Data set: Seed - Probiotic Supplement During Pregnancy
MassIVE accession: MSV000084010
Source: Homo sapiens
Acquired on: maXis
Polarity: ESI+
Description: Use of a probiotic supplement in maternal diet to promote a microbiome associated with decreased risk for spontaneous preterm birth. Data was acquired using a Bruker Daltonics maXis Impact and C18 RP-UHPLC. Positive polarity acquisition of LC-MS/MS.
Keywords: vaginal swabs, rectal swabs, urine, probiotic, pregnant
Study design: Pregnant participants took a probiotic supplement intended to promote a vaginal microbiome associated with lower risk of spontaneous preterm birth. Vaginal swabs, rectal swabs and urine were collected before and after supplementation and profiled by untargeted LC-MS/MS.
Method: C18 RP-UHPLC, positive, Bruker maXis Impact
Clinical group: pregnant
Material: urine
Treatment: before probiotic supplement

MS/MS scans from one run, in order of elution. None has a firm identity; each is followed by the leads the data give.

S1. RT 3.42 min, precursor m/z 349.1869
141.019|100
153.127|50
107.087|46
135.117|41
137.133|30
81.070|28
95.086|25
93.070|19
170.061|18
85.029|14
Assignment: C16H29O8+; most likely C16H28O8 as [M+H]+. No structure assigned.
Fragment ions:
  m/z 81.070 C6H9+
  m/z 85.029 C4H5O2+
  m/z 93.070 C7H9+
  m/z 95.086 C7H11+
  m/z 107.087 C8H11+
  m/z 135.117 C10H15+
  m/z 137.133 C10H17+
  m/z 141.019 C6H5O4+
  m/z 153.127 C10H17O+

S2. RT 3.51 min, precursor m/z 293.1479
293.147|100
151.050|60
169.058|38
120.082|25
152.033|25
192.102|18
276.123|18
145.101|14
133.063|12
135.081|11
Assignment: Tentative composition C13H22N2NaO4+. Class: Carboxylic acids and derivatives.
Fragment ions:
  m/z 120.082 C8H10N+
  m/z 133.063 C7H10NaO+
  m/z 135.081 C9H11O+
  m/z 152.033 C5H7NNaO3+
  m/z 169.058 C5H10N2NaO3+
  m/z 192.102 C11H14NO2+
  m/z 276.123 C13H19NNaO4+ (NH3 lost)
  m/z 293.147 C13H22N2NaO4+ precursor

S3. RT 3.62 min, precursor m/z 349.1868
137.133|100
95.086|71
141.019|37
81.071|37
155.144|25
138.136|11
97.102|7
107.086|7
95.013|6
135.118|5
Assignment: C16H29O8+; most likely C16H28O8 as [M+H]+. No structure assigned.
Fragment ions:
  m/z 81.071 C6H9+
  m/z 95.013 C5H3O2+
  m/z 95.086 C7H11+
  m/z 97.102 C7H13+
  m/z 107.086 C8H11+
  m/z 135.118 C10H15+
  m/z 137.133 C10H17+
  m/z 141.019 C6H5O4+
  m/z 155.144 C10H19O+
